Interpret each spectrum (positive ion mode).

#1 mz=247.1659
m/z 80.948 [7%], 117.977 [8%], 124.037 [8%], 124.087 [100%] "C6H10N3+", 130.087 [9%], 135.964 [9%], 148.088 [7%], 155.002 [10%], 171.115 [8%], 189.113 [13%] "C10H13N4+", 190.099 [10%], 191.102 [8%], 202.104 [7%], 216.133 [8%], 230.170 [12%], 231.159 [8%], 240.870 [8%], 247.168 [43%] "C12H19N6+ (precursor)"
-> Best ion formula, uncertain: C12H19N6+. This scan alone may not settle the call. Eluted at 818 s.

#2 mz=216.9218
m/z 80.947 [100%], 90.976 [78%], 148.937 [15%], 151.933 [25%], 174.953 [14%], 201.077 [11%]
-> Reads as salt cluster ion (C2H2O4ClNa4+). Eluted at 822 s.

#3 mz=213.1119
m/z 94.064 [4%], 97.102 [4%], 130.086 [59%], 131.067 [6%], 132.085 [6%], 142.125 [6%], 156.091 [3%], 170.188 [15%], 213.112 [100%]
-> Fragments with one fitting formula: 94.064 C6H8N+. Eluted at 826 s.

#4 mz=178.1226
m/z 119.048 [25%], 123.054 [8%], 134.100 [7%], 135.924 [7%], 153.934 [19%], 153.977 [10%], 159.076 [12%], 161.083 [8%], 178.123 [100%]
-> Best ion formula, uncertain: C11H16NO+. This scan alone may not settle the call. Eluted at 817 s.

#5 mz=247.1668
m/z 124.054 [5%], 124.087 [100%] "C6H10N3+", 125.089 [8%], 132.071 [7%], 133.981 [7%], 135.967 [10%], 148.084 [9%], 165.108 [6%], 186.102 [6%] "C11H12N3+", 188.149 [7%], 195.866 [6%], 200.868 [5%], 204.984 [5%], 220.150 [4%], 225.184 [3%], 235.899 [5%], 247.166 [27%] "C12H19N6+ (precursor)"
-> Best ion formula, uncertain: C12H19N6+. This scan alone may not settle the call. Eluted at 811 s.

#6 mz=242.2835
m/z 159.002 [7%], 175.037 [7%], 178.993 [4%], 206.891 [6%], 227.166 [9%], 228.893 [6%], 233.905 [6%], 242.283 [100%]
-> Best ion formula, uncertain: C16H36N+. Eluted at 815 s.

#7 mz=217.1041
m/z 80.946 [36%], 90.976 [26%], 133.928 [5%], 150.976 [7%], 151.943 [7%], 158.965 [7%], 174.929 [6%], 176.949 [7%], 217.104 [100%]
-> Likely inorganic or metal-containing ion. Eluted at 808 s.

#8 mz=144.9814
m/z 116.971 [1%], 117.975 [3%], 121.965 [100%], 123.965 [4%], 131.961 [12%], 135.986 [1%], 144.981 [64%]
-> Likely inorganic or metal-containing ion. Eluted at 823 s.

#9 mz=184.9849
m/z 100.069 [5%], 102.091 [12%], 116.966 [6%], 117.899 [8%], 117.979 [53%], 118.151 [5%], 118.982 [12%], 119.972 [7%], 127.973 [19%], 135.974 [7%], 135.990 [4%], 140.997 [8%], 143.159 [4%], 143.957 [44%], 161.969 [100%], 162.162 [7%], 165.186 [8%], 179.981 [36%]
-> Likely inorganic or metal-containing ion. Eluted at 839 s.

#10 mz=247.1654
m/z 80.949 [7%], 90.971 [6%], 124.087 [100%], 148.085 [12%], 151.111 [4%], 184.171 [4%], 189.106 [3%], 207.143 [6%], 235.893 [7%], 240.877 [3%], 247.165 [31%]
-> Best ion formula, uncertain: C11H23N2O4+. This scan alone may not settle the call. Eluted at 810 s.

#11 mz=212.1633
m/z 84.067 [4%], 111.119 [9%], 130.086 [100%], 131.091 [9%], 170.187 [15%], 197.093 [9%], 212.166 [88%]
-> Fragments with one fitting formula: 130.086 C6H12NO2+. Candidate ion formulas, none certain: C12H22NO2+ (40% of fragment height). Eluted at 810 s.

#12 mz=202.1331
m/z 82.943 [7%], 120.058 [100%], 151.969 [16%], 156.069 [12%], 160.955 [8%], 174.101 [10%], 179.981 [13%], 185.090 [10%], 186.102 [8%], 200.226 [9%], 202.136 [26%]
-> Mass differences fit C2H4 to 174.101. Fragments with one fitting formula: 174.101 C10H12N3+. Eluted at 827 s.

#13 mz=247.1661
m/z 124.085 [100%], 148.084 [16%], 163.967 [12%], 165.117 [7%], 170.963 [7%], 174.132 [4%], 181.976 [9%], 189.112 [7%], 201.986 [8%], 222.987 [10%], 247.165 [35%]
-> Best ion formula, uncertain: C12H19N6+. This scan alone may not settle the call. Some main peaks are unassigned, so the spectrum may be mixed. Eluted at 830 s.

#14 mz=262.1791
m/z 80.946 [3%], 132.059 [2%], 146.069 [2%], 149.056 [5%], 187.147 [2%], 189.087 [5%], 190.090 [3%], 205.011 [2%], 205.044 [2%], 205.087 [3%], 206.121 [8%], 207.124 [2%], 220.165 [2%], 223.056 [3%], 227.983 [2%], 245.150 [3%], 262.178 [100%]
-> Best ion formula, uncertain: C16H24NO2+. This scan alone may not settle the call. Eluted at 818 s.

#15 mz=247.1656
m/z 80.952 [7%], 124.087 [100%] "C6H10N3+", 148.085 [8%], 149.079 [7%], 165.963 [5%], 222.998 [4%], 224.997 [8%], 247.166 [29%] "C12H19N6+ (precursor)"
-> Best ion formula, uncertain: C12H19N6+. This scan alone may not settle the call. Eluted at 825 s.

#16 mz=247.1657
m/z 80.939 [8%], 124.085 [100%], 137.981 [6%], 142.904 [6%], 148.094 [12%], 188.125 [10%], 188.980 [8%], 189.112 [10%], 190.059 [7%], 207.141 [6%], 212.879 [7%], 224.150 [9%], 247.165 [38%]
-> Best ion formula, uncertain: C11H23N2O4+. This scan alone may not settle the call. Eluted at 807 s.

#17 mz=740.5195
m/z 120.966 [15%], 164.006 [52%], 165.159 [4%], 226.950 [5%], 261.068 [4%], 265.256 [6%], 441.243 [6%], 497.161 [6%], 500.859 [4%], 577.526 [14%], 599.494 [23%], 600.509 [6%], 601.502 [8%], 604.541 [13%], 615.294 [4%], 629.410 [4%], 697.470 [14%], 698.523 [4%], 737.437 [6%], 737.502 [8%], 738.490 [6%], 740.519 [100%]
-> Best ion formula, uncertain: C39H76NNaO8P+. Eluted at 829 s.

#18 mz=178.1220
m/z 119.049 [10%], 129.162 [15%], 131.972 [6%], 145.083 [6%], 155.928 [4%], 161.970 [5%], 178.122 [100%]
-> Best ion formula, uncertain: C11H16NO+. This scan alone may not settle the call. Eluted at 813 s.

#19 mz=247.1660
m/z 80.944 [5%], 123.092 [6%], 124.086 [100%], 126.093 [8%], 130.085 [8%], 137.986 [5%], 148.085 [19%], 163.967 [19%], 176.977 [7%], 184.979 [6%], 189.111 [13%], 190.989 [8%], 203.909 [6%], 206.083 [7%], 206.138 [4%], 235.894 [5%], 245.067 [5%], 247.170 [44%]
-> Best ion formula, uncertain: C11H23N2O4+. This scan alone may not settle the call. Eluted at 816 s.

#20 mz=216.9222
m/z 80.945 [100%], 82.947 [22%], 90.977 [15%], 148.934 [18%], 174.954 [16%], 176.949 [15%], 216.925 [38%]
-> Reads as salt cluster ion (C2O2ClF3Na3+). Eluted at 825 s.

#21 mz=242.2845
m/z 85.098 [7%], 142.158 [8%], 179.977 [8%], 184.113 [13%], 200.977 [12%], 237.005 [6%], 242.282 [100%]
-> Best ion formula, uncertain: C16H36N+. Eluted at 817 s.

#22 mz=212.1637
m/z 97.100 [15%] "C7H13+", 127.033 [9%], 130.085 [100%] "C6H12NO2+", 145.033 [8%], 153.164 [12%] "C11H21+", 170.188 [8%], 172.093 [5%], 195.220 [5%], 199.103 [13%], 212.165 [92%] "C12H22NO2+ (precursor)"
-> C12H22NO2+; most likely C12H21NO2 as [M+H]+. No structure assigned. This scan alone may not settle the call. Eluted at 811 s.
Chance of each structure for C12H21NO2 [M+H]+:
1-(cyclohexylamino)cyclopentane-1-carboxylic acid, O=C(O)C1(NC2CCCCC2)CCCC1, p=0.25
other, p=0.75

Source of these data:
Source: Mus musculus
MS platform: Bruker impact HD (Q-TOF)
Study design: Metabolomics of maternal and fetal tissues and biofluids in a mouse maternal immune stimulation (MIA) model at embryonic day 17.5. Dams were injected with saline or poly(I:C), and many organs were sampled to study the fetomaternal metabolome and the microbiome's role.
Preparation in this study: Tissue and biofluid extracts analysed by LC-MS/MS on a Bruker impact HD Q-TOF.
Time: embryonic day 17.5
Title: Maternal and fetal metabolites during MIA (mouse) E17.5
